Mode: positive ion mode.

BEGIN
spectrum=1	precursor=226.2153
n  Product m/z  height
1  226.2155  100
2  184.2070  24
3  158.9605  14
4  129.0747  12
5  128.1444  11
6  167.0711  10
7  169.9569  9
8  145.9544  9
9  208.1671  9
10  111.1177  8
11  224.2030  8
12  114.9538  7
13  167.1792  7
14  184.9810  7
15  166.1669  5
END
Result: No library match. No formula scored well. Low-mass fragments fit 167.1792 C12H23+, 128.1444 C8H18N+, 111.1177 C8H15+. Elutes at 13.5 min.

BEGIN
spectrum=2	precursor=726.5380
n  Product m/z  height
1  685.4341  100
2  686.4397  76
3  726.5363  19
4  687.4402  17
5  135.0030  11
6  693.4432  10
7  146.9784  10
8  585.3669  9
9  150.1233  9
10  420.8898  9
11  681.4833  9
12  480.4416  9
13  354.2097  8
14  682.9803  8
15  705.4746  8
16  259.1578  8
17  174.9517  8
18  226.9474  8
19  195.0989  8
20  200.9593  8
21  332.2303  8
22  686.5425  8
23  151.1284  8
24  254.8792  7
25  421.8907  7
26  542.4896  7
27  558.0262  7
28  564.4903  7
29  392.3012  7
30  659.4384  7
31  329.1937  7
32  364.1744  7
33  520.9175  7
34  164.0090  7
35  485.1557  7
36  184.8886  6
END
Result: Tentative composition C39H78NNaO7P+. This ion alone may not settle the call. Some main peaks are unassigned, so the spectrum may be mixed. Elutes at 13.8 min.

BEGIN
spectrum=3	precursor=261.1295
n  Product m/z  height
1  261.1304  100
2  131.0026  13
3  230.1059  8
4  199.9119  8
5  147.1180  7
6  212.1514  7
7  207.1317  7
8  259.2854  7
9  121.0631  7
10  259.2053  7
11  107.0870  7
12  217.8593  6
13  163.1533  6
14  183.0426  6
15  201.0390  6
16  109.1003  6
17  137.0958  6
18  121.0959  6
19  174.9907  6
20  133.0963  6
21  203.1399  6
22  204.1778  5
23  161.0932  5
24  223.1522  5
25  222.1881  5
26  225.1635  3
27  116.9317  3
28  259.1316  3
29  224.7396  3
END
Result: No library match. No formula scored well. Losses from the precursor: H3PO4 to 163.1533. Low-mass fragments fit 163.1533 C6H19N4O+, 107.0870 C8H11+. Elutes at 11.9 min.

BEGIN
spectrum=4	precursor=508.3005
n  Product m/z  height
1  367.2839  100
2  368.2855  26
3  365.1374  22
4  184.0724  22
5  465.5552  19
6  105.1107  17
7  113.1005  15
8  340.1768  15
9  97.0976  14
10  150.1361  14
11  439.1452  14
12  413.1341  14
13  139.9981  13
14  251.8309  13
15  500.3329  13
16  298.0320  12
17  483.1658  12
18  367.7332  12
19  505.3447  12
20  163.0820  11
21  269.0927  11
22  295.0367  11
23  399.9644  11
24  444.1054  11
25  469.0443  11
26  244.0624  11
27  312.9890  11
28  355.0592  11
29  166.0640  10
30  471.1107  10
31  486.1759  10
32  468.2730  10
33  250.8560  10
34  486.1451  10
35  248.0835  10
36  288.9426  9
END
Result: Tentative composition C24H47NO8P+. This scan alone may not settle the call. Some main peaks are unassigned, so the spectrum may be mixed. Elutes at 9.7 min.

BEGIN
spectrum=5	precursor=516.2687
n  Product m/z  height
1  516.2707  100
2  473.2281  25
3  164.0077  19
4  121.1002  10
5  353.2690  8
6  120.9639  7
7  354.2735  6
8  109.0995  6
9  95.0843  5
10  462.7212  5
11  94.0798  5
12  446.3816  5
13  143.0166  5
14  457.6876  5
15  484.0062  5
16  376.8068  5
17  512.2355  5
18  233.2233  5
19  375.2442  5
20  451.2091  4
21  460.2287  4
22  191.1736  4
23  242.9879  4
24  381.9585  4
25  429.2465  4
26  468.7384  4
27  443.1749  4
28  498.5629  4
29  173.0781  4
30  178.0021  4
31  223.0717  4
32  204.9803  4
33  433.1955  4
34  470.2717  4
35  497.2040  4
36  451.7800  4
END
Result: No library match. No formula scored well. Losses from the precursor: C2H8NO4P to 375.2442. Elutes at 9.3 min.

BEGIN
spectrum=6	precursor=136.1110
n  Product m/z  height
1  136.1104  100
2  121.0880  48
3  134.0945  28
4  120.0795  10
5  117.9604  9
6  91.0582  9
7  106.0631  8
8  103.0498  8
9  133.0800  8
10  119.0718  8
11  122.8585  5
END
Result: Fragments: 120.0795 C8H10N+, 106.0631 C7H8N+. Ion formula C9H14N+; adduct and structure open. Elutes at 9.6 min.

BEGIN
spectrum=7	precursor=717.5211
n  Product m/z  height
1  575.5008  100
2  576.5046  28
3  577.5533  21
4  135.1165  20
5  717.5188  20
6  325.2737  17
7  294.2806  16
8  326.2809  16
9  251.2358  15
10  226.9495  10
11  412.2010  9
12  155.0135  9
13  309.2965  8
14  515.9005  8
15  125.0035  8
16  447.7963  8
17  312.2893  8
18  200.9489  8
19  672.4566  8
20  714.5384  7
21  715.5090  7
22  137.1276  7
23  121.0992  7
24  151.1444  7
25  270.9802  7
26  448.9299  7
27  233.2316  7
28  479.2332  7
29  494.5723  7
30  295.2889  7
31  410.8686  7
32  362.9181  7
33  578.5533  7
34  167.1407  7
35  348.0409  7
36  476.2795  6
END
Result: Tentative composition C39H75NO8P+. The selected precursor is its M+1 isotope peak. Elutes at 13.4 min.

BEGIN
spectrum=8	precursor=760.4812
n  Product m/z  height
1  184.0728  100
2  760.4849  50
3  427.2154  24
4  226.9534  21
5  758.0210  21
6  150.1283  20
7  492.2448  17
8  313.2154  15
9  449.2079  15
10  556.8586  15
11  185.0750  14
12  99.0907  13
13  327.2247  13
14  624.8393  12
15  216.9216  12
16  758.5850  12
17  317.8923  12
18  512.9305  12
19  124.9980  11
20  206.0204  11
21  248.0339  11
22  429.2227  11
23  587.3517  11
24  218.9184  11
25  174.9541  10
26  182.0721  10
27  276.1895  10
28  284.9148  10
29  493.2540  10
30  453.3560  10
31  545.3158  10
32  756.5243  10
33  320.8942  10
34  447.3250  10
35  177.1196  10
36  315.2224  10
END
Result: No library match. No formula scored well. Low-mass fragments fit 150.1283 C10H16N+, 99.0907 C5H11N2+. Elutes at 13.4 min.

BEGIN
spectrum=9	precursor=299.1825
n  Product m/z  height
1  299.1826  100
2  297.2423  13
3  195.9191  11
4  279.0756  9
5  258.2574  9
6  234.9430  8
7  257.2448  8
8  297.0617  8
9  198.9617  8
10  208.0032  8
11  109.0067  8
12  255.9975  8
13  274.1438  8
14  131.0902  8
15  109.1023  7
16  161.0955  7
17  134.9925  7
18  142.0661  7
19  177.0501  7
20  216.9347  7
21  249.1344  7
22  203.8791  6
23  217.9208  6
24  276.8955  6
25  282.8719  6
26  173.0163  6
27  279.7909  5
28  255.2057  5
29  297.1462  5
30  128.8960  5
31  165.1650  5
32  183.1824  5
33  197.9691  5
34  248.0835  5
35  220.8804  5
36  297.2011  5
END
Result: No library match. No formula scored well. Low-mass fragments fit 165.1650 C12H21+, 109.1023 C8H13+. Elutes at 7.2 min.

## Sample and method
Sample origin: Veillonella oral taxon 158
Mass spectrometer: maXis
Material: biofilm extract
Project: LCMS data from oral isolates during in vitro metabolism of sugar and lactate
Tags: oral bacteria
